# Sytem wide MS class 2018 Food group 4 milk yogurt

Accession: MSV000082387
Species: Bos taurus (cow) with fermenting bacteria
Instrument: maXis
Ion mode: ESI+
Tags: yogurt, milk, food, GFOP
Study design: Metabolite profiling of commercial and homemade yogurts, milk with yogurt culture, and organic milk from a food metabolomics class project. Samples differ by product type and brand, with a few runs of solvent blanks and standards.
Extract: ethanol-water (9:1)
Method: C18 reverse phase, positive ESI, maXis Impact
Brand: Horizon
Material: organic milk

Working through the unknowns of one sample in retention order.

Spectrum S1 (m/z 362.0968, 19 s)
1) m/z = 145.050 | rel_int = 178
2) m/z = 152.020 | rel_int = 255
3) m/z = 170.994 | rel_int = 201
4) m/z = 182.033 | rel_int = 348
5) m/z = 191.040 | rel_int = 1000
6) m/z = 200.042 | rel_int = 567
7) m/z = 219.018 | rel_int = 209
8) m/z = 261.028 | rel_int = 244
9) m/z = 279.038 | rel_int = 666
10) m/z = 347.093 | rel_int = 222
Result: Mass differences fit C6H12O6 to 182.033. Formula: undetermined. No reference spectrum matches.

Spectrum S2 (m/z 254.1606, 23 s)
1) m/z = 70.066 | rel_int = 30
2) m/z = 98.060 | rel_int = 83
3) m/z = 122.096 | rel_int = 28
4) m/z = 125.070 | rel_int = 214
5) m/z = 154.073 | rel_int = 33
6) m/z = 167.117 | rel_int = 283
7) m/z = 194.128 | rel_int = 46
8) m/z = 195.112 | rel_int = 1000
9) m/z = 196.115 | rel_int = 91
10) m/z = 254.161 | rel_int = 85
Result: Tentatively Verpacamide A, NC(N)=NCCCC1NC(=O)C2CCCN2C1=O or a related isomer (C11H19N5O2, [M+H]+). Class: Carboxylic acids and derivatives.
Peak formulas, by exact mass: 98.060 C5H8NO+ (loss of C6H12N4O); 125.070 C6H9N2O+ (loss of C5H11N3O); 167.117 C9H15N2O+ (loss of C2H5N3O); 194.128 C10H16N3O+ (loss of CH4N2O); 195.112 C10H15N2O2+ (loss of CH5N3); 254.161 C11H20N5O2+ (precursor)
Possible structures for C11H19N5O2 [M+H]+ (probability): Verpacamide A, NC(N)=NCCCC1NC(=O)C2CCCN2C1=O (68%); none of these (32%)

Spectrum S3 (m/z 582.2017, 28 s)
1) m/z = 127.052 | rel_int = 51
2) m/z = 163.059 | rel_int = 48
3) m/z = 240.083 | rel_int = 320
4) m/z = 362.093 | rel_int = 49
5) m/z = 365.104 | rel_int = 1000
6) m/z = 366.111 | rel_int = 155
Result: Formula candidates: C21H37NNaO16+, score 0.64. Top candidate: [M+Na]+ of C21H37NO16. If C21H37NNaO16+: peaks explained: 365.104 C12H22NaO11+, 362.093 C10H20NO13+, 240.083 C9H15NNaO5+, 163.059 C6H11O5+. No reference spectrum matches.

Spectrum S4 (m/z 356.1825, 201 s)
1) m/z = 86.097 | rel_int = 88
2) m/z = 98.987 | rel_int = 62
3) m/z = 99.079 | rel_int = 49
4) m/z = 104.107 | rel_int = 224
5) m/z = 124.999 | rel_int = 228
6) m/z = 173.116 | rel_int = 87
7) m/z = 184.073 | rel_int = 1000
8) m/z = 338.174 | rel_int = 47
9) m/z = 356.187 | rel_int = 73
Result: Probably LPC 6:0, C14H30NO7P, as [M+H]+.
Peak formulas, by exact mass: 104.107 C5H14NO+; 124.999 C2H6O4P+; 184.073 C5H15NO4P+ (loss of C9H16O3); 338.174 C14H29NO6P+ (loss of H2O)

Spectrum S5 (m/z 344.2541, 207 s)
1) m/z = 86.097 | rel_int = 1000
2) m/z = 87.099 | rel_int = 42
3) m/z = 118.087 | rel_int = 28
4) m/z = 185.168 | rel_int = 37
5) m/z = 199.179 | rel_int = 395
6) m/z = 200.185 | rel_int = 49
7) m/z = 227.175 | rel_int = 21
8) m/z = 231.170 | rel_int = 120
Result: Tentatively Leu-Ile-Val, CCC(C)C(NC(=O)C(N)CC(C)C)C(=O)NC(C(=O)O)C(C)C or a related isomer (C17H33N3O4, [M+H]+).
Peak formulas, by exact mass: 86.097 C5H12N+; 231.170 C11H23N2O3+ (loss of C6H11NO)
Possible structures for C17H33N3O4 [M+H]+ (probability): Ile-Ile-Val, CCC(C)C(N)C(=O)NC(C(=O)NC(C(=O)O)C(C)C)C(C)CC (18%); Leu-Ile-Val, CCC(C)C(NC(=O)C(N)CC(C)C)C(=O)NC(C(=O)O)C(C)C (7%); Ile-Leu-Val, CCC(C)C(N)C(=O)NC(CC(C)C)C(=O)NC(C(=O)O)C(C)C (7%); Leu-Leu-Val, CC(C)CC(N)C(=O)NC(CC(C)C)C(=O)NC(C(=O)O)C(C)C (5%); none of these (63%)

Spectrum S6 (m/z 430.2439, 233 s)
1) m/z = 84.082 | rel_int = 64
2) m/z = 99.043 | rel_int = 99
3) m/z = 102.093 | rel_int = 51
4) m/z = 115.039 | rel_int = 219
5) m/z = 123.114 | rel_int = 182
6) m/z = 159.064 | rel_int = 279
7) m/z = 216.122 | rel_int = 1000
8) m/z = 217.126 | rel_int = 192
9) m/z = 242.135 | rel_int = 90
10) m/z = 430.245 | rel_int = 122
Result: [M+H]+ of C21H35NO8, probably COC(=O)CCC(=O)OCCN1C(C)(C)CC(OC(=O)CCC(=O)OC)CC1(C)C. Class: Carboxylic acids and derivatives.
Peak formulas, by exact mass: 99.043 C5H7O2+; 115.039 C5H7O3+ (*C(=O)CCC(=O)OC); 159.064 C7H11O4+ (*CCOC(=O)CCC(=O)OC); 216.122 C10H18NO4+; 430.245 C21H36NO8+ (precursor)
Possible structures for C21H35NO8 [M+H]+ (probability): COC(=O)CCC(=O)OCCN1C(C)(C)CC(OC(=O)CCC(=O)OC)CC1(C)C (78%); none of these (22%)

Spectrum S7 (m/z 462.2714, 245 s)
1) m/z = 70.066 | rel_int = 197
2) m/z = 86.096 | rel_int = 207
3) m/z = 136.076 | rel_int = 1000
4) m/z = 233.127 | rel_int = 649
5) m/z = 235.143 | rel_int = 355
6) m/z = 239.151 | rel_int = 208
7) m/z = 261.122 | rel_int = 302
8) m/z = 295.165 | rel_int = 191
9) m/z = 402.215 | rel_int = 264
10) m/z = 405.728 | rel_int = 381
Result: Low-mass fragments fit 136.076 C8H10NO+, 86.096 C5H12N+. Often a marker: 136.076 (tyrosine immonium), 86.096 (leucine or isoleucine immonium); isomers are possible. Formula: undetermined. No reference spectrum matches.

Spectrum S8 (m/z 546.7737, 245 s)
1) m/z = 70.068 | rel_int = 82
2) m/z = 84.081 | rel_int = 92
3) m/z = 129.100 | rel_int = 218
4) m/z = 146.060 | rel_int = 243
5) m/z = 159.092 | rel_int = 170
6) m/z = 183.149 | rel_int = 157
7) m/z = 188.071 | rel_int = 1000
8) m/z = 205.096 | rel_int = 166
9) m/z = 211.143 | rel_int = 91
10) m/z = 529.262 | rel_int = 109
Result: Low-mass fragments fit 159.092 C10H11N2+, 84.081 C5H10N+. Often a marker: 159.092 (tryptophan immonium); isomers are possible. Formula: undetermined. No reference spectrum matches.

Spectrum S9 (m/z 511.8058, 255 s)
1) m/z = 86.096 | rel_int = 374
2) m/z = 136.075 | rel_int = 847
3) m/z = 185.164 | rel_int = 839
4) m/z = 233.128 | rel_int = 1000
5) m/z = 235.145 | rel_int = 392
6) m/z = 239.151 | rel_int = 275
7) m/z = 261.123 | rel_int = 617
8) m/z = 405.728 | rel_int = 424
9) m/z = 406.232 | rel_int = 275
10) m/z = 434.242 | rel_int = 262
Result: Low-mass fragments fit 86.096 C5H12N+. Often a marker: 86.096 (leucine or isoleucine immonium); isomers are possible. Formula: undetermined. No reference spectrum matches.

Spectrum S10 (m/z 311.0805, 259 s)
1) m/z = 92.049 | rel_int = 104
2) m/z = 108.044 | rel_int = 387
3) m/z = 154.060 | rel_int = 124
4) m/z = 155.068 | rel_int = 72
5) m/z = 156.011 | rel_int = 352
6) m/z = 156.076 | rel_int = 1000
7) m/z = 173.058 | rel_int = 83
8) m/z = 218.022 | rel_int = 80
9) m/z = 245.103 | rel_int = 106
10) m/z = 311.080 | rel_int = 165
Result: [M+H]+ of C12H14N4O4S, probably Sulfadimethoxine, COc1cc(NS(=O)(=O)c2ccc(N)cc2)nc(OC)n1. Class: Benzene and substituted derivatives.
Peak formulas, by exact mass: 92.049 C6H6N+ (*c1ccc(N)cc1); 108.044 C6H6NO+; 154.060 C6H8N3O2+ (*Nc1cc(OC)nc(OC)n1); 156.011 C6H6NO2S+ (*S(=O)(=O)c1ccc(N)cc1); 156.076 C6H10N3O2+ (*Nc1cc(OC)nc(OC)n1); 218.022 C6H8N3O4S+ (*S(=O)(=O)Nc1cc(OC)nc(OC)n1); 245.103 C12H13N4O2+ (loss of H2O2S); 311.080 C12H15N4O4S+ (precursor)
Possible structures for C12H14N4O4S [M+H]+ (probability): Sulfadimethoxine, COc1cc(NS(=O)(=O)c2ccc(N)cc2)nc(OC)n1 (79%); sulphamoprine, COc1cc(OC)nc(NS(=O)(=O)c2ccc(N)cc2)n1 (9%); Sulfadoxine, COc1ncnc(NS(=O)(=O)c2ccc(N)cc2)c1OC (5%); none of these (7%)

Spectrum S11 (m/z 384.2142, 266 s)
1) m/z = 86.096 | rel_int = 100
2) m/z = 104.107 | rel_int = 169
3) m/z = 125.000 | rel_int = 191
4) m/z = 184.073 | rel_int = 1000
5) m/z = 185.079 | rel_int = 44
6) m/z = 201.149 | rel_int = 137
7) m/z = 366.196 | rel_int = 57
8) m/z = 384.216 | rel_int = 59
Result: A weak lead: LPC 8:0, C16H34NO7P, [M+H]+.
Peak formulas, by exact mass: 86.096 C5H12N+; 104.107 C5H14NO+; 125.000 C2H6O4P+; 184.073 C5H15NO4P+; 384.216 C16H35NO7P+ (precursor)

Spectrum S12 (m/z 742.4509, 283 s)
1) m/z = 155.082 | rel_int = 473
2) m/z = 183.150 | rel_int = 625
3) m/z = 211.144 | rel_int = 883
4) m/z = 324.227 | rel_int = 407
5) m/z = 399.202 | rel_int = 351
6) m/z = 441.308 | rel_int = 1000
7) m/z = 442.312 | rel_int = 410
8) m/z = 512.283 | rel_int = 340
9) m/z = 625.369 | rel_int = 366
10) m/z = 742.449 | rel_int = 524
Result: Tentatively CCC(C)C(NC(=O)C(NC(=O)C1CCCN1C(=O)C(Cc1ccccc1)NC(=O)C1CCCN1C(=O)CN)C(C)CC)C(=O)NC(C(=O)O)C(C)C or a related isomer (C38H59N7O8, [M+H]+).
Peak formulas, by exact mass: 155.082 C7H11N2O2+; 183.150 C10H19N2O+; 211.144 C11H19N2O2+; 324.227 C17H30N3O3+; 512.283 C22H38N7O7+; 625.369 C33H49N6O6+ (loss of C5H11NO2); 742.449 C38H60N7O8+ (precursor)
Possible structures for C38H59N7O8 [M+H]+ (probability): CCC(C)C(NC(=O)C(NC(=O)C1CCCN1C(=O)C(Cc1ccccc1)NC(=O)C1CCCN1C(=O)CN)C(C)CC)C(=O)NC(C(=O)O)C(C)C (42%); CCC(C)C(NC(=O)C1CCCN1C(=O)C(Cc1ccccc1)NC(=O)C1CCCN1C(=O)CN)C(=O)NC(CC(C)C)C(=O)NC(C(=O)O)C(C)C (12%); none of these (46%)

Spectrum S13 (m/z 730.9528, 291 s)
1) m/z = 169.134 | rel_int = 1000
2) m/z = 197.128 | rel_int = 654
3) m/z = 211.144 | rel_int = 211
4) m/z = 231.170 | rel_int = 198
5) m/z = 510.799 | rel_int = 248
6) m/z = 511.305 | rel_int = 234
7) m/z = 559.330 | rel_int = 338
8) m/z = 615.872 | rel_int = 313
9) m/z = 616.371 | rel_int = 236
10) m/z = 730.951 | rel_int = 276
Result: Low-mass fragments fit 169.134 C9H17N2O+. Formula: undetermined. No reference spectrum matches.

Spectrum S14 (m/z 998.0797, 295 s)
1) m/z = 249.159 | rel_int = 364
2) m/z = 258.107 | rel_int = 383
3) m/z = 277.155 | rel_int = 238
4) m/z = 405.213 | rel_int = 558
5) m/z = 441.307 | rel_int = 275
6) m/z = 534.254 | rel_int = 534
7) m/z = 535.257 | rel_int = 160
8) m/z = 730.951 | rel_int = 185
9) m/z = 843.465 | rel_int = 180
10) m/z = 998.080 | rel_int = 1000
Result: Formula: undetermined. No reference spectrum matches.

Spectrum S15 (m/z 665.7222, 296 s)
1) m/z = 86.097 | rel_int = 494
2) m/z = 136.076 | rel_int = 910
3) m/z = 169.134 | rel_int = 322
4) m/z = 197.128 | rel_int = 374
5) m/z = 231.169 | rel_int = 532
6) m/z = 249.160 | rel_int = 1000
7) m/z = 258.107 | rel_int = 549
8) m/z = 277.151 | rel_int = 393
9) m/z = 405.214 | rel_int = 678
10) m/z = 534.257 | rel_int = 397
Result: Low-mass fragments fit 169.134 C9H17N2O+, 136.076 C8H10NO+, 86.097 C5H12N+. Often a marker: 136.076 (tyrosine immonium), 86.097 (leucine or isoleucine immonium); isomers are possible. Formula: undetermined. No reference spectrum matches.

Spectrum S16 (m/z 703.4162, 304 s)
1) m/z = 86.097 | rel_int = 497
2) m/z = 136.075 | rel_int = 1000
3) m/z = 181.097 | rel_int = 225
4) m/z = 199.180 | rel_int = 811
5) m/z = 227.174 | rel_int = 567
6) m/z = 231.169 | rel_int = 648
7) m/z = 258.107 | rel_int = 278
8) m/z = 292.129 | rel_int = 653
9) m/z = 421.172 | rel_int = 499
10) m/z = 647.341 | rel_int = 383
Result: Low-mass fragments fit 86.097 C5H12N+. Often a marker: 86.097 (leucine or isoleucine immonium); isomers are possible. Formula: undetermined. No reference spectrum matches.

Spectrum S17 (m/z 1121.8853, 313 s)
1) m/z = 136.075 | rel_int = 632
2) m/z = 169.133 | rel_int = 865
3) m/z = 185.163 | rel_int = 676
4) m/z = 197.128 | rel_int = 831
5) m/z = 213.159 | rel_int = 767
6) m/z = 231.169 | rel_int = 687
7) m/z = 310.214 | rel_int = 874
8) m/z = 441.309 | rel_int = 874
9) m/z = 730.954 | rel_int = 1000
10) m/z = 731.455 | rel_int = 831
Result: Formula: undetermined. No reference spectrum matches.

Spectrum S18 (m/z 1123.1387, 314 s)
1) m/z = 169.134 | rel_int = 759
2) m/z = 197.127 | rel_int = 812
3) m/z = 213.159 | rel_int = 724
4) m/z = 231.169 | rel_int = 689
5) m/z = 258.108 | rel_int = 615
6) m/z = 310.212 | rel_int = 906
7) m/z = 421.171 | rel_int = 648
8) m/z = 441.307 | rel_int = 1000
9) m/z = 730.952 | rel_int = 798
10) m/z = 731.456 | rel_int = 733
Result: Low-mass fragments fit 169.134 C9H17N2O+. Formula: undetermined. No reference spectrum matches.

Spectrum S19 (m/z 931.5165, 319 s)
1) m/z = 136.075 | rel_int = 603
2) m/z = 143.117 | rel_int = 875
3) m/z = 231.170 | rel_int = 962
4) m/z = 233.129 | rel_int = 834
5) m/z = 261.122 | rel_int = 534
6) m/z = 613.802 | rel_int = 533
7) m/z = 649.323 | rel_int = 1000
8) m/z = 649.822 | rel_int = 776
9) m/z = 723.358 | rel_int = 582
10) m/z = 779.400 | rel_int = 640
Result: Formula: undetermined. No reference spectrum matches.

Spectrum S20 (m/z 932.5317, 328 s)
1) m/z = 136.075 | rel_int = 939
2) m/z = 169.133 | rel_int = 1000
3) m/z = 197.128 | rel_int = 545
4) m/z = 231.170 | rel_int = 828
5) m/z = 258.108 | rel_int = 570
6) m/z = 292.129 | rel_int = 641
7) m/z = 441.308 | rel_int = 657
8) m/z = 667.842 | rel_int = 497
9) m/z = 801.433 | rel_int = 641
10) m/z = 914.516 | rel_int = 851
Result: Formula: undetermined. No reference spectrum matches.

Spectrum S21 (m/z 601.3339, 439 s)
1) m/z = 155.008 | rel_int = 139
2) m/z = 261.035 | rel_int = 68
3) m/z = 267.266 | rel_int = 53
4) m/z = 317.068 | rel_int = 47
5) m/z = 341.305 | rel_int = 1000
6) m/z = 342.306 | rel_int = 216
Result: Probably LPI 18:0, C27H53O12P, as [M+H]+. This scan alone may not settle the call.
Peak formulas, by exact mass: 341.305 C21H41O3+

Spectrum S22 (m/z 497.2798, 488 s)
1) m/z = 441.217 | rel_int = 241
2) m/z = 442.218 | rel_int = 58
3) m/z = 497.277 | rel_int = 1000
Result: C28H43NaO4P+; most likely C28H43O4P as [M+Na]+. No structure assigned. Class: Organic phosphoric acids and derivatives. Another ion of the same compound would help confirm this.
Peak formulas, by exact mass: 441.217 C24H35NaO4P+ (loss of C4H8); 497.277 C28H43NaO4P+ (precursor)

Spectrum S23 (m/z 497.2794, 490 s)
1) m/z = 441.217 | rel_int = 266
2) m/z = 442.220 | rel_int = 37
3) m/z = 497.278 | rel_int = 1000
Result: C28H43NaO4P+; most likely C28H43O4P as [M+Na]+. No structure assigned. Class: Organic phosphoric acids and derivatives. Another ion of the same compound would help confirm this.
Peak formulas, by exact mass: 441.217 C24H35NaO4P+ (loss of C4H8); 497.278 C28H43NaO4P+ (precursor)

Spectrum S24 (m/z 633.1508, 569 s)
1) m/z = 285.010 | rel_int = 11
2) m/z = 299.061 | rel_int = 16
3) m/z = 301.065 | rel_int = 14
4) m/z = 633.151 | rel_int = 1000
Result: Reads as siloxane background ion. This scan alone may not settle the call.

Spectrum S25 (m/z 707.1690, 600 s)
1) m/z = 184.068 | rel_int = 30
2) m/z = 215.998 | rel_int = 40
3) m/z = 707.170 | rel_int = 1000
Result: Reads as siloxane background ion. This scan alone may not settle the call.

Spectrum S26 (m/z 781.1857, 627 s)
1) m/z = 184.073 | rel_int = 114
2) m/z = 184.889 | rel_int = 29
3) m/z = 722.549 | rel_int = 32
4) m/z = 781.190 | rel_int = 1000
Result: Reads as siloxane background ion. This scan alone may not settle the call.

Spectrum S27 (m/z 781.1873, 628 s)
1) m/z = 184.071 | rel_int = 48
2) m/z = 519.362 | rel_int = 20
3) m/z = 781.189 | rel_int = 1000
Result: Reads as siloxane background ion. This scan alone may not settle the call.

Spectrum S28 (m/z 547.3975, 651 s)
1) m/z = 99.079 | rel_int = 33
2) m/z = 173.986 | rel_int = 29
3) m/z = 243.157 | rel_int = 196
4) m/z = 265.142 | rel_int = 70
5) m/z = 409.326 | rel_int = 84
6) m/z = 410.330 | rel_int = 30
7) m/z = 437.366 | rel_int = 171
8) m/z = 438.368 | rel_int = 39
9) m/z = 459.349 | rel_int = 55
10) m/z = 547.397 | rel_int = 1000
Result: Tentative composition C31H56NaO6+.
Peak formulas, by exact mass: 99.079 C6H11O+; 243.157 C11H24NaO4+; 409.326 C23H46NaO4+ (loss of C8H10O2); 547.397 C31H56NaO6+ (precursor)

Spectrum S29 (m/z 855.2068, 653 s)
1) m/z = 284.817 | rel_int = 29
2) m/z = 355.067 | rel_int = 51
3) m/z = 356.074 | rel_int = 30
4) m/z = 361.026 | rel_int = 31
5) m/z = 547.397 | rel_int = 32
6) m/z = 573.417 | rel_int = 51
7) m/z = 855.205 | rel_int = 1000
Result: Tentative composition C42H40NaO18+. This scan alone may not settle the call.

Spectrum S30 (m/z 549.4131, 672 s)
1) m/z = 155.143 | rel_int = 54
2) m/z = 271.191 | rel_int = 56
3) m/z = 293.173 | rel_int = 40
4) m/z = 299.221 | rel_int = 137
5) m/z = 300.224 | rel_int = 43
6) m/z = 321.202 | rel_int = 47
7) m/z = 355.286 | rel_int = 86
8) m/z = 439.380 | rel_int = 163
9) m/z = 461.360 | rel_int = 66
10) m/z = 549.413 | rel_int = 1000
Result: Tentative composition C31H58NaO6+.
Peak formulas, by exact mass: 155.143 C10H19O+; 271.191 C15H27O4+; 299.221 C17H31O4+; 321.202 C17H30NaO4+; 355.286 C21H39O4+ (loss of C10H19NaO2); 439.380 C27H51O4+ (loss of C4H7NaO2); 549.413 C31H58NaO6+ (precursor)
